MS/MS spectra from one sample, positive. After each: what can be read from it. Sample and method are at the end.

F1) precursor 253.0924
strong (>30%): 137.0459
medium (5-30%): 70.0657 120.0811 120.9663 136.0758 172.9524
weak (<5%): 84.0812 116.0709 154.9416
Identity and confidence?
Likely Deoxyinosine, O=c1[nH]cnc2c1ncn2C1CC(O)C(CO)O1 (C10H12N4O4, [M+H]+). It comes off at 0.5 min.
Peaks:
- 70.0657 C4H8N+
- 84.0812 C5H10N+
- 116.0709 C5H10NO2+
- 120.0811 C8H10N+
- 136.0758 C8H10NO+
- 137.0459 C5H5N4O+
Possible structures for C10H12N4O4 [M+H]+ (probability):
- Deoxyinosine, O=c1[nH]cnc2c1ncn2C1CC(O)C(CO)O1, p=71%
- something else, p=29%

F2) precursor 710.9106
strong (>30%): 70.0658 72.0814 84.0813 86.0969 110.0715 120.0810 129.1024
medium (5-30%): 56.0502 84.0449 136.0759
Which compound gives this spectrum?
By mass alone: 120.0810 C8H10N+, 86.0969 C5H12N+, 84.0813 C5H10N+, 84.0449 C4H6NO+, 72.0814 C4H10N+, 70.0658 C4H8N+, 56.0502 C3H6N+. Possible markers: 120.0810 (phenylalanine immonium), 86.0969 (leucine or isoleucine immonium), 84.0813 (lysine or pipecolate immonium). It comes off at 2.4 min.

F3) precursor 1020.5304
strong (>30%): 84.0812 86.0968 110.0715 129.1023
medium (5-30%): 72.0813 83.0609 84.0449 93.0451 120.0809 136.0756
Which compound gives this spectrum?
By mass alone: 120.0809 C8H10N+, 110.0715 C5H8N3+, 93.0451 C5H5N2+, 86.0968 C5H12N+, 84.0812 C5H10N+, 84.0449 C4H6NO+, 83.0609 C4H7N2+, 72.0813 C4H10N+. Possible markers: 120.0809 (phenylalanine immonium), 110.0715 (histidine immonium), 86.0968 (leucine or isoleucine immonium). It comes off at 2.4 min.

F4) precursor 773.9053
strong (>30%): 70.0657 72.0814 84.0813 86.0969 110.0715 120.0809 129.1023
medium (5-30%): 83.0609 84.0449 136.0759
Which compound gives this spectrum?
By mass alone: 120.0809 C8H10N+, 86.0969 C5H12N+, 84.0813 C5H10N+, 84.0449 C4H6NO+, 83.0609 C4H7N2+, 72.0814 C4H10N+, 70.0657 C4H8N+. Possible markers: 120.0809 (phenylalanine immonium), 86.0969 (leucine or isoleucine immonium), 84.0813 (lysine or pipecolate immonium). It comes off at 2.4 min.

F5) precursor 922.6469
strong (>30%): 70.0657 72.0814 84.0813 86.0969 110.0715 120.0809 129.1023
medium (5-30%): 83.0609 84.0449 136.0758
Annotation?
By mass alone: 120.0809 C8H10N+, 86.0969 C5H12N+, 84.0813 C5H10N+, 84.0449 C4H6NO+, 83.0609 C4H7N2+, 72.0814 C4H10N+, 70.0657 C4H8N+. Possible markers: 120.0809 (phenylalanine immonium), 86.0969 (leucine or isoleucine immonium), 84.0813 (lysine or pipecolate immonium). It comes off at 2.4 min.

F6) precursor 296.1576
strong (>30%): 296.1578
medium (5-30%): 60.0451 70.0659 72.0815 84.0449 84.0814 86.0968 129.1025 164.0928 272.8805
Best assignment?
C12H23N3NaO4+; most likely C12H23N3O4 as [M+Na]+. No structure assigned. This ion alone may not settle the call. It comes off at 1.3 min.
Peaks:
- 60.0451 C2H6NO+
- 70.0659 C4H8N+
- 72.0815 C4H10N+
- 84.0449 C4H6NO+
- 84.0814 C5H10N+
- 86.0968 C5H12N+
- 129.1025 C6H13N2O+
- 164.0928 C6H14NO4+
- 296.1578 C12H23N3NaO4+ (precursor)

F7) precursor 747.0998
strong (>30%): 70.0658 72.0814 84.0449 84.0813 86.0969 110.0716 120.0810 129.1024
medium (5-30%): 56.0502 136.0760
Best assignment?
By mass alone: 120.0810 C8H10N+, 86.0969 C5H12N+, 84.0813 C5H10N+, 84.0449 C4H6NO+, 72.0814 C4H10N+, 70.0658 C4H8N+, 56.0502 C3H6N+. Possible markers: 120.0810 (phenylalanine immonium), 86.0969 (leucine or isoleucine immonium), 84.0813 (lysine or pipecolate immonium). It comes off at 2.4 min.

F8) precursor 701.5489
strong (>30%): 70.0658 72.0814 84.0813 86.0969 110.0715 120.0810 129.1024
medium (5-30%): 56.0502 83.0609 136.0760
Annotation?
By mass alone: 120.0810 C8H10N+, 86.0969 C5H12N+, 84.0813 C5H10N+, 83.0609 C4H7N2+, 72.0814 C4H10N+, 70.0658 C4H8N+, 56.0502 C3H6N+. Possible markers: 120.0810 (phenylalanine immonium), 86.0969 (leucine or isoleucine immonium), 84.0813 (lysine or pipecolate immonium). It comes off at 2.4 min.

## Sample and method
Sample origin: Golden Syrian hamster
Mass spectrometer: Q Exactive Plus
Study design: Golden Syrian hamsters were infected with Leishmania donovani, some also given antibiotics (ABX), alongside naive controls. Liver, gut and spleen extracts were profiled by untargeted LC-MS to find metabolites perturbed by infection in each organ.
Sample metadata: health: infected with Leishmania donovani; treatment: antibiotics; method: C8 column, positive mode, Q Exactive Plus; material: spleen
Study: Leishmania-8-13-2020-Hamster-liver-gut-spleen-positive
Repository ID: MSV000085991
